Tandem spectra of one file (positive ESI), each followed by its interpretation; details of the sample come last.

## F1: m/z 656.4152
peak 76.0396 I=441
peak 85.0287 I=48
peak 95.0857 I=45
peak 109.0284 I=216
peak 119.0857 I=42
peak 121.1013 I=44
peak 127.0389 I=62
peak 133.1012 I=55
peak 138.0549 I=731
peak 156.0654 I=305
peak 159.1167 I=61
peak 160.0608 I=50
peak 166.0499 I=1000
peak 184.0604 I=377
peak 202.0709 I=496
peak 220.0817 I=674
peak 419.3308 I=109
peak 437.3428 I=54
Best ion formula, uncertain: C38H58NO8+. Class: Prenol lipids. Eluted at 492 s.
Assigned peaks: m/z 419.3308 C30H43O+ | m/z 220.0817 C8H14NO6+ | m/z 202.0709 C8H12NO5+ | m/z 184.0604 C8H10NO4+ | m/z 166.0499 C8H8NO3+ | m/z 160.0608 C6H10NO4+ | m/z 159.1167 C12H15+ | m/z 156.0654 C7H10NO3+ | m/z 138.0549 C7H8NO2+ | m/z 133.1012 C10H13+ | m/z 127.0389 C6H7O3+ | m/z 121.1013 C9H13+ | m/z 119.0857 C9H11+ | m/z 109.0284 C6H5O2+ | m/z 95.0857 C7H11+ | m/z 85.0287 C4H5O2+ | m/z 76.0396 C2H6NO2+

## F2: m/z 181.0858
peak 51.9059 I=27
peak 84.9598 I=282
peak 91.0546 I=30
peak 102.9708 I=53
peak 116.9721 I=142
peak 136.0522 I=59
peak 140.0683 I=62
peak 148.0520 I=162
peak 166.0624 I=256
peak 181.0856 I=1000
Best ion formula, uncertain: C10H13O3+. Eluted at 484 s.

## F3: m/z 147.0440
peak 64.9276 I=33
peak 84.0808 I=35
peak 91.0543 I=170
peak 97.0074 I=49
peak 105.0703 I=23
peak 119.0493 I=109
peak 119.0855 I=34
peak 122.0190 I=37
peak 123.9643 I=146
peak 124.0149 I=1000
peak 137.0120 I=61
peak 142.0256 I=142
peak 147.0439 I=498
The ion is C9H7O2+. Some main peaks are unassigned, so the spectrum may be mixed. Eluted at 387 s.

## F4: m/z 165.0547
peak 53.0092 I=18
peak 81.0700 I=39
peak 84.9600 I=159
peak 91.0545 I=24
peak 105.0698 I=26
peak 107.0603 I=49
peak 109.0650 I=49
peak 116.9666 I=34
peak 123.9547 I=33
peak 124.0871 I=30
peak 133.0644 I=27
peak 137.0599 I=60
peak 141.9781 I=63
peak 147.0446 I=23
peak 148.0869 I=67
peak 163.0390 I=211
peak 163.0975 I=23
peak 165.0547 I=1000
Best ion formula, uncertain: C9H9O3+. Eluted at 483 s.

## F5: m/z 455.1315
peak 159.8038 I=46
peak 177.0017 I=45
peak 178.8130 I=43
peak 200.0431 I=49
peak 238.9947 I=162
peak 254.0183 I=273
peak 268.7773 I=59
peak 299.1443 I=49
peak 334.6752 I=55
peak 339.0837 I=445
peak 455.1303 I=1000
Best ion formula, uncertain: C22H24NaO9+. Eluted at 417 s.
Assigned peaks: m/z 455.1303 C22H24NaO9+ precursor | m/z 339.0837 C17H16NaO6+ | m/z 254.0183 C12H7NaO5+•

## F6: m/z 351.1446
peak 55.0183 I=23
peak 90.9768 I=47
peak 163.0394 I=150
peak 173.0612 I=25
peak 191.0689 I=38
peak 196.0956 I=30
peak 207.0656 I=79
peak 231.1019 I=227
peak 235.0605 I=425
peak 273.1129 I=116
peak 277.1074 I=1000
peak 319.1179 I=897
Losses from the precursor: CH4O to 319.1179. Ranked ion formulas (unconfirmed): C18H23O7+, score 0.52. The first would be C18H22O7 as [M+H]+. Assuming C18H23O7+: assigned ions: 319.1179 C17H19O6+, 277.1074 C15H17O5+, 273.1129 C16H17O4+, 235.0605 C12H11O5+, 231.1019 C14H15O3+, 207.0656 C11H11O4+, 163.0394 C9H7O3+. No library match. Eluted at 436 s.

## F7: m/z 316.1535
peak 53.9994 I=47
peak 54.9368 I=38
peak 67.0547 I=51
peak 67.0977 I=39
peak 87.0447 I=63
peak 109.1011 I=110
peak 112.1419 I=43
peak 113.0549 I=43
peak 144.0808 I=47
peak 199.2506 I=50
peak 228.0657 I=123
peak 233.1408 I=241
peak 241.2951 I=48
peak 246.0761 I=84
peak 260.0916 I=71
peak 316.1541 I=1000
Losses from the precursor: C4H8 to 260.0916. By mass alone: 144.0808 C10H10N+, 109.1011 C8H13+, 67.0547 C5H7+. Ranked ion formulas (unconfirmed): C18H22NO4+, score 0.37. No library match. Eluted at 605 s.

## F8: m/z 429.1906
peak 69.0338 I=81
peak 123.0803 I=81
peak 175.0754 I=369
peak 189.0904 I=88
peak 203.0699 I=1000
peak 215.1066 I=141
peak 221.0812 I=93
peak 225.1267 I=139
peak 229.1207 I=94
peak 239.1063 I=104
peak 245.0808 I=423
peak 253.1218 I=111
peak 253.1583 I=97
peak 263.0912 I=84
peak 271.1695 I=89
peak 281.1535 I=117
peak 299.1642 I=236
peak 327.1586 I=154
Ranked ion formulas (unconfirmed): C24H29O7+, score 0.81. Assuming C24H29O7+: assigned ions: 327.1586 C20H23O4+, 299.1642 C19H23O3+, 281.1535 C19H21O2+, 271.1695 C18H23O2+, 263.0912 C14H15O5+, 253.1583 C18H21O+, 253.1218 C17H17O2+, 245.0808 C14H13O4+, 239.1063 C16H15O2+, 225.1267 C16H17O+, 221.0812 C12H13O4+, 215.1066 C14H15O2+, 203.0699 C12H11O3+, 189.0904 C12H13O2+, 175.0754 C11H11O2+, 123.0803 C8H11O+, 69.0338 C4H5O+. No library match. Eluted at 636 s.

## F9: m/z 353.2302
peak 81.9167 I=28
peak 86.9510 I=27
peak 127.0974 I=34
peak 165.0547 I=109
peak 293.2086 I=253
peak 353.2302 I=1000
Losses from the precursor: C2H4O2 to 293.2086. By mass alone: 127.0974 C5H11N4+. Formula: undetermined. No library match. Eluted at 531 s.

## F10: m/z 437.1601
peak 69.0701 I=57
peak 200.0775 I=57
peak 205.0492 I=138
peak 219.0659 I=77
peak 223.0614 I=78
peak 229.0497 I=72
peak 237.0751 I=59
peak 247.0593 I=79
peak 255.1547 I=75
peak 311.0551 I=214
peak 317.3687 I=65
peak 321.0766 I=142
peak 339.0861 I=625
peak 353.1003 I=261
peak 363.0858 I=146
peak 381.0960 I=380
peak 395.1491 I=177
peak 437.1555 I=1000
Losses from the precursor: C2H2O to 395.1491. By mass alone: 69.0701 C5H9+. Formula: undetermined. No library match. Eluted at 555 s.

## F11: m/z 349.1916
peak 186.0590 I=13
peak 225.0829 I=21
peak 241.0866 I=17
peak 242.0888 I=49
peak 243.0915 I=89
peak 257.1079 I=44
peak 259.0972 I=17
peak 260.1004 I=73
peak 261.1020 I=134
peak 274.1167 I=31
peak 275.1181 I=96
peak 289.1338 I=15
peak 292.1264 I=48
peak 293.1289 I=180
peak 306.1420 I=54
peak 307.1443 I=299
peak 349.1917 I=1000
Losses from the precursor: C3H6 to 307.1443, C4H8 to 293.1289. Ranked ion formulas (unconfirmed): C22H25N2O2+, score 0.74. The first would be C22H24N2O2 as [M+H]+. Assuming C22H25N2O2+: assigned ions: 307.1443 C19H19N2O2+, 293.1289 C18H17N2O2+, 289.1338 C19H17N2O+, 275.1181 C18H15N2O+, 261.1020 C17H13N2O+. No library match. Eluted at 473 s.

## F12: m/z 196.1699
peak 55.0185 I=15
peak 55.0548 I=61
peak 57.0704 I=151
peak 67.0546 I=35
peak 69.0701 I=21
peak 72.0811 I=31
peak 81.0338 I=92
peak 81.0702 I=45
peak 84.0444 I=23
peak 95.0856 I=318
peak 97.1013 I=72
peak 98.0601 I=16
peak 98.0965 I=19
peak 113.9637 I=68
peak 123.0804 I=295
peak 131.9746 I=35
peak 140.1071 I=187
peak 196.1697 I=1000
Probably FA 8:2 amide of isobutylamine, C12H21NO, as [M+H]+. Eluted at 467 s.
Assigned peaks: m/z 196.1697 C12H22NO+ precursor | m/z 140.1071 C8H14NO+ (loss of C4H8) | m/z 123.0804 C8H11O+ (loss of C4H11N) | m/z 98.0965 C6H12N+ (loss of C6H10O) | m/z 98.0601 C5H8NO+ (loss of C7H14) | m/z 97.1013 C7H13+ (loss of C5H9NO) | m/z 95.0856 C7H11+ | m/z 84.0444 C4H6NO+ | m/z 81.0702 C6H9+ | m/z 81.0338 C5H5O+ | m/z 72.0811 C4H10N+ | m/z 69.0701 C5H9+ | m/z 67.0546 C5H7+ | m/z 57.0704 C4H9+ | m/z 55.0548 C4H7+ | m/z 55.0185 C3H3O+

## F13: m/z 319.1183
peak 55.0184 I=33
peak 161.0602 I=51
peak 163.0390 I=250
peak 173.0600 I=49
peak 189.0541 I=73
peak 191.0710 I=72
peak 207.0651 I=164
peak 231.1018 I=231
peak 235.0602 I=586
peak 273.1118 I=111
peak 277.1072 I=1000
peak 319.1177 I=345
Losses from the precursor: C2H2O to 277.1072, CH2O2 to 273.1118. Ranked ion formulas (unconfirmed): C17H19O6+, score 0.85. The first would be C17H18O6 as [M+H]+. Assuming C17H19O6+: fragments: 277.1072 C15H17O5+, 273.1118 C16H17O4+, 235.0602 C12H11O5+, 231.1018 C14H15O3+, 207.0651 C11H11O4+, 191.0710 C11H11O3+, 189.0541 C11H9O3+, 173.0600 C11H9O2+, 163.0390 C9H7O3+, 161.0602 C10H9O2+. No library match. Eluted at 436 s.

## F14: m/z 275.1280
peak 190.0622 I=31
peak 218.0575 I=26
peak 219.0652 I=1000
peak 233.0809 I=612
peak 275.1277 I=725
[M+H]+ of C16H18O4; probably Rutacultin, C=CC(C)(C)c1cc2cc(OC)c(OC)cc2oc1=O or a near isomer. Class: Coumarins and derivatives. Eluted at 586 s.
Possible structures for C16H18O4 [M+H]+ (probability): Rutacultin, C=CC(C)(C)c1cc2cc(OC)c(OC)cc2oc1=O, p=0.09 | C=CC(C)(C)c1cc2ccc(OC)c(OC)c2oc1=O, p=0.03 | something else, p=0.88
Assigned peaks: m/z 275.1277 C16H19O4+ precursor | m/z 233.0809 C13H13O4+ (loss of C3H6) | m/z 219.0652 C12H11O4+ (loss of C4H8)

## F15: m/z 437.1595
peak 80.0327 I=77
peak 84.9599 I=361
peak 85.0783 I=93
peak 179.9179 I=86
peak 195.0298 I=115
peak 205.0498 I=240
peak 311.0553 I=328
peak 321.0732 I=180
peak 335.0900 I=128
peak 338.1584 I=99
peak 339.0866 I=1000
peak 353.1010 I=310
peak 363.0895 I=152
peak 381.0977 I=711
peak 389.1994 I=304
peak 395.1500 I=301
Losses from the precursor: C2H2O to 395.1500, C4H8 to 381.0977. Formula: undetermined. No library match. Eluted at 612 s.

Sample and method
Mass spectrometer: Q Exactive
Preparation in this study: Natural product library plates analysed by LC-MS/MS, Q Exactive, positive ionisation mode.
Method: Q Exactive, positive mode
Material: natural product library plate
Study: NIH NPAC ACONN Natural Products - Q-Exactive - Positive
